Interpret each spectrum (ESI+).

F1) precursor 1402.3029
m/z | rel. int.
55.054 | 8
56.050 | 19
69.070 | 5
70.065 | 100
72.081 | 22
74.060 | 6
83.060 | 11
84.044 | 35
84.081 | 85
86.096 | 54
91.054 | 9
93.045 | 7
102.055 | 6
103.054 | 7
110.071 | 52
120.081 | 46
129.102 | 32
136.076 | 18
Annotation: By mass alone: 136.076 C8H10NO+, 129.102 C6H13N2O+, 120.081 C8H10N+, 110.071 C5H8N3+, 103.054 C8H7+, 102.055 C4H8NO2+, 93.045 C5H5N2+, 91.054 C7H7+, 86.096 C5H12N+, 84.081 C5H10N+, 84.044 C4H6NO+, 83.060 C4H7N2+, 74.060 C3H8NO+, 72.081 C4H10N+, 70.065 C4H8N+, 69.070 C5H9+, 56.050 C3H6N+, 55.054 C4H7+. tR 334 s.

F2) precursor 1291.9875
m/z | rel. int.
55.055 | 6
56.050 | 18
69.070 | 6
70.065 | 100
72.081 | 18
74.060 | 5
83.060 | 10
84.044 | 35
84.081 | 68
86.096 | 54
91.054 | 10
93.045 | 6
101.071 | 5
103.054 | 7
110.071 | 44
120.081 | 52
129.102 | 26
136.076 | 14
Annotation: By mass alone: 136.076 C8H10NO+, 129.102 C6H13N2O+, 120.081 C8H10N+, 110.071 C5H8N3+, 103.054 C8H7+, 101.071 C4H9N2O+, 93.045 C5H5N2+, 91.054 C7H7+, 86.096 C5H12N+, 84.081 C5H10N+, 84.044 C4H6NO+, 83.060 C4H7N2+, 74.060 C3H8NO+, 72.081 C4H10N+, 70.065 C4H8N+, 69.070 C5H9+, 56.050 C3H6N+, 55.055 C4H7+. tR 331 s.

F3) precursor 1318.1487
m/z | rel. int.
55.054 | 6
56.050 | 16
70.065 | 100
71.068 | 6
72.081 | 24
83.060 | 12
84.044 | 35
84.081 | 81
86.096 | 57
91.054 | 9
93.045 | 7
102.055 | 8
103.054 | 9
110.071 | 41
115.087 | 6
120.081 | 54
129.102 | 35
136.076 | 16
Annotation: By mass alone: 136.076 C8H10NO+, 129.102 C6H13N2O+, 120.081 C8H10N+, 115.087 C5H11N2O+, 110.071 C5H8N3+, 103.054 C8H7+, 102.055 C4H8NO2+, 93.045 C5H5N2+, 91.054 C7H7+, 86.096 C5H12N+, 84.081 C5H10N+, 84.044 C4H6NO+, 83.060 C4H7N2+, 72.081 C4H10N+, 70.065 C4H8N+, 56.050 C3H6N+, 55.054 C4H7+. tR 331 s.

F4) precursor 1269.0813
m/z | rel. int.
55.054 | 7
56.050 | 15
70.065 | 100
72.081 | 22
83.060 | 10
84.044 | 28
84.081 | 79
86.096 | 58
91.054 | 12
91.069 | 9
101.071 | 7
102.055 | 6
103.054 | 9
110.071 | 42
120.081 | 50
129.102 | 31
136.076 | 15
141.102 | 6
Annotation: By mass alone: 141.102 C7H13N2O+, 136.076 C8H10NO+, 129.102 C6H13N2O+, 120.081 C8H10N+, 110.071 C5H8N3+, 103.054 C8H7+, 102.055 C4H8NO2+, 101.071 C4H9N2O+, 91.054 C7H7+, 86.096 C5H12N+, 84.081 C5H10N+, 84.044 C4H6NO+, 83.060 C4H7N2+, 72.081 C4H10N+, 70.065 C4H8N+, 56.050 C3H6N+, 55.054 C4H7+. tR 330 s.

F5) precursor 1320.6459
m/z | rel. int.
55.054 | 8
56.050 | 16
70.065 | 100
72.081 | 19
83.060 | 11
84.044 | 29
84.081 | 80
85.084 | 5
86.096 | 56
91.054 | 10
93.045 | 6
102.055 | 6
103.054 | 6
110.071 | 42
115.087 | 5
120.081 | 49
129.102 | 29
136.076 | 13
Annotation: By mass alone: 136.076 C8H10NO+, 129.102 C6H13N2O+, 120.081 C8H10N+, 115.087 C5H11N2O+, 110.071 C5H8N3+, 103.054 C8H7+, 102.055 C4H8NO2+, 93.045 C5H5N2+, 91.054 C7H7+, 86.096 C5H12N+, 84.081 C5H10N+, 84.044 C4H6NO+, 83.060 C4H7N2+, 72.081 C4H10N+, 70.065 C4H8N+, 56.050 C3H6N+, 55.054 C4H7+. tR 334 s.

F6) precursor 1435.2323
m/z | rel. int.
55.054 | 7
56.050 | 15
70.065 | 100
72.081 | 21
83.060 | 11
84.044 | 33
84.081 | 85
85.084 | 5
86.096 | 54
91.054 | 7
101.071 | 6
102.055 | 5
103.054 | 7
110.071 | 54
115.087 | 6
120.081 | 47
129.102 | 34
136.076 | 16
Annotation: By mass alone: 136.076 C8H10NO+, 129.102 C6H13N2O+, 120.081 C8H10N+, 115.087 C5H11N2O+, 110.071 C5H8N3+, 103.054 C8H7+, 102.055 C4H8NO2+, 101.071 C4H9N2O+, 91.054 C7H7+, 86.096 C5H12N+, 84.081 C5H10N+, 84.044 C4H6NO+, 83.060 C4H7N2+, 72.081 C4H10N+, 70.065 C4H8N+, 56.050 C3H6N+, 55.054 C4H7+. tR 332 s.

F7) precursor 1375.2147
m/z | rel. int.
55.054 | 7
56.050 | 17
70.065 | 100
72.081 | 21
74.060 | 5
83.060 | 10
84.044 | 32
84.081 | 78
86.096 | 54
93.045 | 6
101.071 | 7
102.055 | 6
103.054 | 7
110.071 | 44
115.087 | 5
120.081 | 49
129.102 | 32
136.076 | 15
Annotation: By mass alone: 136.076 C8H10NO+, 129.102 C6H13N2O+, 120.081 C8H10N+, 115.087 C5H11N2O+, 110.071 C5H8N3+, 103.054 C8H7+, 102.055 C4H8NO2+, 101.071 C4H9N2O+, 93.045 C5H5N2+, 86.096 C5H12N+, 84.081 C5H10N+, 84.044 C4H6NO+, 83.060 C4H7N2+, 72.081 C4H10N+, 70.065 C4H8N+, 56.050 C3H6N+, 55.054 C4H7+. tR 330 s.

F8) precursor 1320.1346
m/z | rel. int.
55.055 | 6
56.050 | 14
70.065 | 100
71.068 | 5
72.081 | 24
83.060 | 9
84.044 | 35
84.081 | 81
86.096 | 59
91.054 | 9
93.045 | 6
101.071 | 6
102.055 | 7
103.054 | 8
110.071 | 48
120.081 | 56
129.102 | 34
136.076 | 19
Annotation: By mass alone: 136.076 C8H10NO+, 129.102 C6H13N2O+, 120.081 C8H10N+, 110.071 C5H8N3+, 103.054 C8H7+, 102.055 C4H8NO2+, 101.071 C4H9N2O+, 93.045 C5H5N2+, 91.054 C7H7+, 86.096 C5H12N+, 84.081 C5H10N+, 84.044 C4H6NO+, 83.060 C4H7N2+, 72.081 C4H10N+, 70.065 C4H8N+, 56.050 C3H6N+, 55.055 C4H7+. tR 331 s.

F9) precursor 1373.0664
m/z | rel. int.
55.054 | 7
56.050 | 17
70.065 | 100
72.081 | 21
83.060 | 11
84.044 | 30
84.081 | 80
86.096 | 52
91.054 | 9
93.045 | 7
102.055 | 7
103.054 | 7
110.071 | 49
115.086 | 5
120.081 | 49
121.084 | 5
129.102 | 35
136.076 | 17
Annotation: By mass alone: 136.076 C8H10NO+, 129.102 C6H13N2O+, 120.081 C8H10N+, 115.086 C5H11N2O+, 110.071 C5H8N3+, 103.054 C8H7+, 102.055 C4H8NO2+, 93.045 C5H5N2+, 91.054 C7H7+, 86.096 C5H12N+, 84.081 C5H10N+, 84.044 C4H6NO+, 83.060 C4H7N2+, 72.081 C4H10N+, 70.065 C4H8N+, 56.050 C3H6N+, 55.054 C4H7+. tR 334 s.

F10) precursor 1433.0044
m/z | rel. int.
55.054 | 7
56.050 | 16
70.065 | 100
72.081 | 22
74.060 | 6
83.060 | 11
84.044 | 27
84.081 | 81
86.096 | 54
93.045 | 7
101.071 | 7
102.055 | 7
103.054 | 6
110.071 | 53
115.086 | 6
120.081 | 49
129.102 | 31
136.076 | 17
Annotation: By mass alone: 136.076 C8H10NO+, 129.102 C6H13N2O+, 120.081 C8H10N+, 115.086 C5H11N2O+, 110.071 C5H8N3+, 103.054 C8H7+, 102.055 C4H8NO2+, 101.071 C4H9N2O+, 93.045 C5H5N2+, 86.096 C5H12N+, 84.081 C5H10N+, 84.044 C4H6NO+, 83.060 C4H7N2+, 74.060 C3H8NO+, 72.081 C4H10N+, 70.065 C4H8N+, 56.050 C3H6N+, 55.054 C4H7+. tR 331 s.

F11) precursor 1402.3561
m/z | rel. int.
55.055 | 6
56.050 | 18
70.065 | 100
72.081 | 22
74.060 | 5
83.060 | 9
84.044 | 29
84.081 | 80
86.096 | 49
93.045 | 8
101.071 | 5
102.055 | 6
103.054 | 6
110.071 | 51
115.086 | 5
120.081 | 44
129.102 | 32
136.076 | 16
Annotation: By mass alone: 136.076 C8H10NO+, 129.102 C6H13N2O+, 120.081 C8H10N+, 110.071 C5H8N3+, 103.054 C8H7+, 102.055 C4H8NO2+, 93.045 C5H5N2+, 86.096 C5H12N+, 84.081 C5H10N+, 84.044 C4H6NO+, 83.060 C4H7N2+, 72.081 C4H10N+, 70.065 C4H8N+, 56.050 C3H6N+, 55.055 C4H7+. tR 332 s.

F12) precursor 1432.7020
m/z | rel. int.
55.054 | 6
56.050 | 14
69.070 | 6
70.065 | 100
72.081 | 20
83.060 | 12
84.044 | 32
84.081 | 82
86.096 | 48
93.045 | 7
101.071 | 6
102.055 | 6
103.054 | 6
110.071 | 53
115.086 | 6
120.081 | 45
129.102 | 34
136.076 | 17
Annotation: By mass alone: 136.076 C8H10NO+, 129.102 C6H13N2O+, 120.081 C8H10N+, 115.086 C5H11N2O+, 110.071 C5H8N3+, 103.054 C8H7+, 102.055 C4H8NO2+, 101.071 C4H9N2O+, 93.045 C5H5N2+, 86.096 C5H12N+, 84.081 C5H10N+, 84.044 C4H6NO+, 83.060 C4H7N2+, 72.081 C4H10N+, 70.065 C4H8N+, 69.070 C5H9+, 56.050 C3H6N+, 55.054 C4H7+. tR 335 s.

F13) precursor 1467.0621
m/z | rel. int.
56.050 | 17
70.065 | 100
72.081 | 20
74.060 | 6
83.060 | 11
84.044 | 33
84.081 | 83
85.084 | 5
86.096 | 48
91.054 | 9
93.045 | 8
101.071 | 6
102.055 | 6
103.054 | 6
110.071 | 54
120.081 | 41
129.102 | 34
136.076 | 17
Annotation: By mass alone: 136.076 C8H10NO+, 129.102 C6H13N2O+, 120.081 C8H10N+, 110.071 C5H8N3+, 103.054 C8H7+, 102.055 C4H8NO2+, 101.071 C4H9N2O+, 93.045 C5H5N2+, 91.054 C7H7+, 86.096 C5H12N+, 84.081 C5H10N+, 84.044 C4H6NO+, 83.060 C4H7N2+, 74.060 C3H8NO+, 72.081 C4H10N+, 70.065 C4H8N+, 56.050 C3H6N+. tR 332 s.

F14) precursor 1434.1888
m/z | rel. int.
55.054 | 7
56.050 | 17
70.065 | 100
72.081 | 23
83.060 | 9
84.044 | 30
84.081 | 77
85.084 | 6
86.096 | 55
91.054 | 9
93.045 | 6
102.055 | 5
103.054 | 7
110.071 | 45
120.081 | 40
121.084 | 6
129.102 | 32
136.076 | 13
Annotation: By mass alone: 136.076 C8H10NO+, 129.102 C6H13N2O+, 120.081 C8H10N+, 110.071 C5H8N3+, 103.054 C8H7+, 102.055 C4H8NO2+, 93.045 C5H5N2+, 91.054 C7H7+, 86.096 C5H12N+, 84.081 C5H10N+, 84.044 C4H6NO+, 83.060 C4H7N2+, 72.081 C4H10N+, 70.065 C4H8N+, 56.050 C3H6N+, 55.054 C4H7+. tR 330 s.

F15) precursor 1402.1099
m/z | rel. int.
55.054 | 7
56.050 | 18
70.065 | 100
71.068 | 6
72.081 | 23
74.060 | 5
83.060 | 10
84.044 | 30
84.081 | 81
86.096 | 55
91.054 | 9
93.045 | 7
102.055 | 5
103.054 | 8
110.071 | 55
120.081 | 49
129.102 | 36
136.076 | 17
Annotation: By mass alone: 136.076 C8H10NO+, 129.102 C6H13N2O+, 120.081 C8H10N+, 110.071 C5H8N3+, 103.054 C8H7+, 102.055 C4H8NO2+, 93.045 C5H5N2+, 91.054 C7H7+, 86.096 C5H12N+, 84.081 C5H10N+, 84.044 C4H6NO+, 83.060 C4H7N2+, 74.060 C3H8NO+, 72.081 C4H10N+, 70.065 C4H8N+, 56.050 C3H6N+, 55.054 C4H7+. tR 335 s.

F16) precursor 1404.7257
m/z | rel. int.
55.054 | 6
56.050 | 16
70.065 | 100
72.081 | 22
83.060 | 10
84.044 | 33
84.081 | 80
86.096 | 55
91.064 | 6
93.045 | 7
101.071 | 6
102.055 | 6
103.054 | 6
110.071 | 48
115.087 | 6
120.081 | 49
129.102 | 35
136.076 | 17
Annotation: By mass alone: 136.076 C8H10NO+, 129.102 C6H13N2O+, 120.081 C8H10N+, 115.087 C5H11N2O+, 110.071 C5H8N3+, 103.054 C8H7+, 102.055 C4H8NO2+, 101.071 C4H9N2O+, 93.045 C5H5N2+, 86.096 C5H12N+, 84.081 C5H10N+, 84.044 C4H6NO+, 83.060 C4H7N2+, 72.081 C4H10N+, 70.065 C4H8N+, 56.050 C3H6N+, 55.054 C4H7+. tR 331 s.

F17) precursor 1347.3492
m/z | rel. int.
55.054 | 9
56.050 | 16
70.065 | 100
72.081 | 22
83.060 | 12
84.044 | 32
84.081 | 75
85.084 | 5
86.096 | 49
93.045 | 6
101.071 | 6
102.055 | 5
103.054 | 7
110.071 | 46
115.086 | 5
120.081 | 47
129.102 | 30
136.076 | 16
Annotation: By mass alone: 136.076 C8H10NO+, 129.102 C6H13N2O+, 120.081 C8H10N+, 115.086 C5H11N2O+, 110.071 C5H8N3+, 103.054 C8H7+, 102.055 C4H8NO2+, 101.071 C4H9N2O+, 93.045 C5H5N2+, 86.096 C5H12N+, 84.081 C5H10N+, 84.044 C4H6NO+, 83.060 C4H7N2+, 72.081 C4H10N+, 70.065 C4H8N+, 56.050 C3H6N+, 55.054 C4H7+. tR 333 s.

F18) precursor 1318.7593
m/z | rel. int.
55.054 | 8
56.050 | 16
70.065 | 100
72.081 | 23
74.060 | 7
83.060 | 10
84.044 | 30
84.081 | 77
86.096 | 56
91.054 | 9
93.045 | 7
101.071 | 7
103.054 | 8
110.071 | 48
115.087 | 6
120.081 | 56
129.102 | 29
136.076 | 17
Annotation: By mass alone: 136.076 C8H10NO+, 129.102 C6H13N2O+, 120.081 C8H10N+, 115.087 C5H11N2O+, 110.071 C5H8N3+, 103.054 C8H7+, 101.071 C4H9N2O+, 93.045 C5H5N2+, 91.054 C7H7+, 86.096 C5H12N+, 84.081 C5H10N+, 84.044 C4H6NO+, 83.060 C4H7N2+, 74.060 C3H8NO+, 72.081 C4H10N+, 70.065 C4H8N+, 56.050 C3H6N+, 55.054 C4H7+. tR 330 s.

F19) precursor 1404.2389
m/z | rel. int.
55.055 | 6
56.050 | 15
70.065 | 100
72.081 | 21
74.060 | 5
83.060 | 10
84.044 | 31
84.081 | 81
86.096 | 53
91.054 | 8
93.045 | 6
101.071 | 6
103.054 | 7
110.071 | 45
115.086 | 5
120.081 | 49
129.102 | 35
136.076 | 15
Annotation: By mass alone: 136.076 C8H10NO+, 129.102 C6H13N2O+, 120.081 C8H10N+, 115.086 C5H11N2O+, 110.071 C5H8N3+, 103.054 C8H7+, 101.071 C4H9N2O+, 93.045 C5H5N2+, 91.054 C7H7+, 86.096 C5H12N+, 84.081 C5H10N+, 84.044 C4H6NO+, 83.060 C4H7N2+, 74.060 C3H8NO+, 72.081 C4H10N+, 70.065 C4H8N+, 56.050 C3H6N+, 55.055 C4H7+. tR 332 s.

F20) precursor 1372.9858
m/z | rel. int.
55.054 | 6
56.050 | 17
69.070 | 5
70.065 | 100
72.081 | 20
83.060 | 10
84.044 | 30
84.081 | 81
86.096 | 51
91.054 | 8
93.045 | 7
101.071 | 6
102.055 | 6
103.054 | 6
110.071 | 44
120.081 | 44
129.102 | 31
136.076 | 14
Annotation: By mass alone: 136.076 C8H10NO+, 129.102 C6H13N2O+, 120.081 C8H10N+, 110.071 C5H8N3+, 103.054 C8H7+, 102.055 C4H8NO2+, 101.071 C4H9N2O+, 93.045 C5H5N2+, 91.054 C7H7+, 86.096 C5H12N+, 84.081 C5H10N+, 84.044 C4H6NO+, 83.060 C4H7N2+, 72.081 C4H10N+, 70.065 C4H8N+, 69.070 C5H9+, 56.050 C3H6N+, 55.054 C4H7+. tR 332 s.

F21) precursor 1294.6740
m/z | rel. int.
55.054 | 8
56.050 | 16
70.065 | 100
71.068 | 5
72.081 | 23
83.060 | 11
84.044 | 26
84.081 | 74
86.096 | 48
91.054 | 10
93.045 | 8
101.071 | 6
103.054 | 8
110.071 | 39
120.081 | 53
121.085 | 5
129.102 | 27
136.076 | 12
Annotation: By mass alone: 136.076 C8H10NO+, 129.102 C6H13N2O+, 120.081 C8H10N+, 110.071 C5H8N3+, 103.054 C8H7+, 101.071 C4H9N2O+, 93.045 C5H5N2+, 91.054 C7H7+, 86.096 C5H12N+, 84.081 C5H10N+, 84.044 C4H6NO+, 83.060 C4H7N2+, 72.081 C4H10N+, 70.065 C4H8N+, 56.050 C3H6N+, 55.054 C4H7+. tR 330 s.

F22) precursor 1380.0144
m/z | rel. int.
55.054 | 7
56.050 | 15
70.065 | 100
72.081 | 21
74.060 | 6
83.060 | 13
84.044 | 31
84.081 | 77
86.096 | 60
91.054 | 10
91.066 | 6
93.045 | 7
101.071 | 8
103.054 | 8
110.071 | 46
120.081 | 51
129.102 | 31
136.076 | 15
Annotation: By mass alone: 136.076 C8H10NO+, 129.102 C6H13N2O+, 120.081 C8H10N+, 110.071 C5H8N3+, 103.054 C8H7+, 101.071 C4H9N2O+, 93.045 C5H5N2+, 91.054 C7H7+, 86.096 C5H12N+, 84.081 C5H10N+, 84.044 C4H6NO+, 83.060 C4H7N2+, 74.060 C3H8NO+, 72.081 C4H10N+, 70.065 C4H8N+, 56.050 C3H6N+, 55.054 C4H7+. tR 329 s.

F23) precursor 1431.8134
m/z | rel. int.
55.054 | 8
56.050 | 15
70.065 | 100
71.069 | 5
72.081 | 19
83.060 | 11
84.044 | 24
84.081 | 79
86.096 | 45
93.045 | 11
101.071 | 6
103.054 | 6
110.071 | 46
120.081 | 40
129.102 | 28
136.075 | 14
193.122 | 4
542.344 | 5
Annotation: By mass alone: 136.075 C8H10NO+, 129.102 C6H13N2O+, 120.081 C8H10N+, 110.071 C5H8N3+, 103.054 C8H7+, 101.071 C4H9N2O+, 93.045 C5H5N2+, 86.096 C5H12N+, 84.081 C5H10N+, 84.044 C4H6NO+, 83.060 C4H7N2+, 72.081 C4H10N+, 70.065 C4H8N+, 56.050 C3H6N+, 55.054 C4H7+. tR 334 s.

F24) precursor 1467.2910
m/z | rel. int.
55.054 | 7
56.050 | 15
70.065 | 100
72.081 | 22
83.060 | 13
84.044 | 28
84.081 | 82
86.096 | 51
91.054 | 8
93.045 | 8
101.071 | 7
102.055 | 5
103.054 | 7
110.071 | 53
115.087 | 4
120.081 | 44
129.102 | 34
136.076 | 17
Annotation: By mass alone: 136.076 C8H10NO+, 129.102 C6H13N2O+, 120.081 C8H10N+, 110.071 C5H8N3+, 103.054 C8H7+, 102.055 C4H8NO2+, 101.071 C4H9N2O+, 93.045 C5H5N2+, 91.054 C7H7+, 86.096 C5H12N+, 84.081 C5H10N+, 84.044 C4H6NO+, 83.060 C4H7N2+, 72.081 C4H10N+, 70.065 C4H8N+, 56.050 C3H6N+, 55.054 C4H7+. tR 334 s.

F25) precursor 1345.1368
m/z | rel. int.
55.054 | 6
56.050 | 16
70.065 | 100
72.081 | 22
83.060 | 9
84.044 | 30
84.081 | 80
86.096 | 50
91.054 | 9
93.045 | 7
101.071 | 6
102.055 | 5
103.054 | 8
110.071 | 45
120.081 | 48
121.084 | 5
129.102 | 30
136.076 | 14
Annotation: By mass alone: 136.076 C8H10NO+, 129.102 C6H13N2O+, 120.081 C8H10N+, 110.071 C5H8N3+, 103.054 C8H7+, 102.055 C4H8NO2+, 101.071 C4H9N2O+, 93.045 C5H5N2+, 91.054 C7H7+, 86.096 C5H12N+, 84.081 C5H10N+, 84.044 C4H6NO+, 83.060 C4H7N2+, 72.081 C4H10N+, 70.065 C4H8N+, 56.050 C3H6N+, 55.054 C4H7+. tR 333 s.

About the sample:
Organism: Mus musculus
MS platform: Q Exactive
Extract: 70% methanol
Material: blood serum
Genotype: wild type
Title: BAAT knockout mouse metabolome
Tags: Mouse, bile acid, BAAT
MassIVE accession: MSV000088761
